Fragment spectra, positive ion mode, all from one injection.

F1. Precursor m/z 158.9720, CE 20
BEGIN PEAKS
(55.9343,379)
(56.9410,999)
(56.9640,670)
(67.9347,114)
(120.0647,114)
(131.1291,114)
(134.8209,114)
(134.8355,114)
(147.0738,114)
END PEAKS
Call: Reads as inorganic or metal-containing ion. This scan alone may not settle the call. Eluted at 29.7 min.

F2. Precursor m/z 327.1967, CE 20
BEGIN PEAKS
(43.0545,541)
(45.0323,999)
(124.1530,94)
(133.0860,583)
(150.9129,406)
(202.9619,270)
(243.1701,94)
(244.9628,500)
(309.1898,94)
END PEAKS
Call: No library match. Tentative formulas, best first: C21H27O3+, score 0.38; C14H31O8+, score 0.34; C18H31O3S+, score 0.20. Fragments with one fitting formula: 45.0323 C2H5O+, 43.0545 C3H7+. Eluted at 29.7 min.

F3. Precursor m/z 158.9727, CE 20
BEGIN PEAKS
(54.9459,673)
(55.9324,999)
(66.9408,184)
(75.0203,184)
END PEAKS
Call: Reads as inorganic or metal-containing ion. Eluted at 29.7 min.

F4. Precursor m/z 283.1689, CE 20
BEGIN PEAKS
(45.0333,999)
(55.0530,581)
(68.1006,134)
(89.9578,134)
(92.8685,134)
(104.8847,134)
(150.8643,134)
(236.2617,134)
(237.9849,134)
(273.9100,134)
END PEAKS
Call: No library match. Tentative formulas, best first: C19H23O2+, score 0.32. Fragments with one fitting formula: 55.0530 C4H7+, 45.0333 C2H5O+. The spectrum may be mixed. Eluted at 29.7 min.

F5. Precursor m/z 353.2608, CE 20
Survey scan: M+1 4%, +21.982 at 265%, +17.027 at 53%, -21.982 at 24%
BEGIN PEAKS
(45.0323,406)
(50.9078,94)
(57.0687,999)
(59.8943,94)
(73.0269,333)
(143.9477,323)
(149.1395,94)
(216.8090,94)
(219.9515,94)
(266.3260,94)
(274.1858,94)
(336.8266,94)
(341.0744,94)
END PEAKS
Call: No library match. No confident formula. Fragments with one fitting formula: 149.1395 C5H17N4O+, 73.0269 C3H5O2+, 57.0687 C4H9+, 45.0323 C2H5O+. Eluted at 29.7 min.

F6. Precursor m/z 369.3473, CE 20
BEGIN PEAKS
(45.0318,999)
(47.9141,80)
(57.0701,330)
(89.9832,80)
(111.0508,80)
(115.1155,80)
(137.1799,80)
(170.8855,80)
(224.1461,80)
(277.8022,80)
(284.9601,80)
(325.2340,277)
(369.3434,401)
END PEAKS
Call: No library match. Tentative formulas, best first: C22H45N2O2+, score 0.15. Fragments with one fitting formula: 57.0701 C4H9+, 45.0318 C2H5O+. Eluted at 29.7 min.

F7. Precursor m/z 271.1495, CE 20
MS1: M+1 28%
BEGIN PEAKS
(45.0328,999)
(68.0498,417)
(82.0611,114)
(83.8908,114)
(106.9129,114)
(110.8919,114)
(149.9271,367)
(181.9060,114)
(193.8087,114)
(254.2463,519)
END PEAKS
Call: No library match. No confident formula. Fragments with one fitting formula: 68.0498 C4H6N+, 45.0328 C2H5O+. Eluted at 29.7 min.

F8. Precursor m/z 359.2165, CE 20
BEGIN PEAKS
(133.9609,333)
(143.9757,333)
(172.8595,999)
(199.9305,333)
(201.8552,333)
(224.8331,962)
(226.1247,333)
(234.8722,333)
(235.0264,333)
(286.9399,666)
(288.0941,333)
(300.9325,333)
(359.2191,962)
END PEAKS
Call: Best ion formula, uncertain: C22H31O4+. This scan alone may not settle the call. Some main peaks are unassigned, so the spectrum may be mixed. Eluted at 29.7 min.

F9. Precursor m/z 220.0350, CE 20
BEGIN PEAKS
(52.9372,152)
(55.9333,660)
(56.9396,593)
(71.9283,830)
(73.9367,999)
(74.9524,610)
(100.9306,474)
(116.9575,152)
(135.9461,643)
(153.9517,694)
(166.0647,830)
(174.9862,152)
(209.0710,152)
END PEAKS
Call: Reads as inorganic or metal-containing ion. The spectrum may be mixed. Eluted at 29.8 min.

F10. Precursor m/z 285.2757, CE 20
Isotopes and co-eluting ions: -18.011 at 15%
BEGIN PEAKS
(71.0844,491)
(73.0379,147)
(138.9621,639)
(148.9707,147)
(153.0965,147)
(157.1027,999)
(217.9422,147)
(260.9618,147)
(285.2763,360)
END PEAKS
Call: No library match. No confident formula. Fragments with one fitting formula: 73.0379 C2H5N2O+, 71.0844 C5H11+. Eluted at 29.8 min.

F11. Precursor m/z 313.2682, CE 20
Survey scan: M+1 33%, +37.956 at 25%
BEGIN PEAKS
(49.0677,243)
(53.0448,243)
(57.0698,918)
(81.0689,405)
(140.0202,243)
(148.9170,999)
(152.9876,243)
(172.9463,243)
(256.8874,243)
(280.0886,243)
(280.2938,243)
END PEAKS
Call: Best ion formula, uncertain: C19H37O3+. This scan alone may not settle the call. Some main peaks are unassigned, so the spectrum may be mixed. Eluted at 29.8 min.

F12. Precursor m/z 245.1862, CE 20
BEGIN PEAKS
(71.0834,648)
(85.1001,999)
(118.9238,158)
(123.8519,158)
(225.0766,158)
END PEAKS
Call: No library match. Tentative formulas, best first: C17H25O+, score 0.31. Fragments with one fitting formula: 85.1001 C6H13+, 71.0834 C5H11+. Eluted at 29.8 min.

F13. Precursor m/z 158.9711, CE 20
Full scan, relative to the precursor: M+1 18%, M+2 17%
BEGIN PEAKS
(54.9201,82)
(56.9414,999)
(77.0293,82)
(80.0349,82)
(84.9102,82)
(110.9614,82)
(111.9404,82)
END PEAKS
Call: Reads as inorganic or metal-containing ion. Eluted at 29.8 min.

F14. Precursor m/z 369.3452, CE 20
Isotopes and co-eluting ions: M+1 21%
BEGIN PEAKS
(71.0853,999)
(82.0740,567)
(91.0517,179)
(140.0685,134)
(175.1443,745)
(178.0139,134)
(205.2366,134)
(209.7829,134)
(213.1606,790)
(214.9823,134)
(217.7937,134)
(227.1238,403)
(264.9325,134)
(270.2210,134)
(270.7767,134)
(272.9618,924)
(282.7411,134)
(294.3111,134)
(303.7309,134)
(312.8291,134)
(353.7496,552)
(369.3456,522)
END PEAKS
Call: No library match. No confident formula. Mass differences fit C2H5NO2 to 294.3111. Fragments with one fitting formula: 71.0853 C5H11+. Eluted at 29.8 min.

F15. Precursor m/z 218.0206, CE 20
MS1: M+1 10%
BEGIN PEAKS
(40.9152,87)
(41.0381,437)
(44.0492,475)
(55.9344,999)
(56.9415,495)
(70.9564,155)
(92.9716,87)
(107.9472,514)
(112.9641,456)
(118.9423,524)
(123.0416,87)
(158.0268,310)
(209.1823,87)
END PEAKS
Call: Reads as inorganic or metal-containing ion. Eluted at 29.8 min.

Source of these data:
Source: Homo sapiens
Acquired on: Bruker TIMS tof MS
Study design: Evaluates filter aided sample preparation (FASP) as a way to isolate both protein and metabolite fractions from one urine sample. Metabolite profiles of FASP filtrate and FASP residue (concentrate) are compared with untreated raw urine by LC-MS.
Extract: untreated raw urine
Material: urine
Run details: factor: Metabolite peak Area; chromatography: Reversed phase; Bruker Intensity Solo 1.8 C18-2 (2.1 × 100 mm 1.8 μm 90 Å); sample source: Urine
Dataset: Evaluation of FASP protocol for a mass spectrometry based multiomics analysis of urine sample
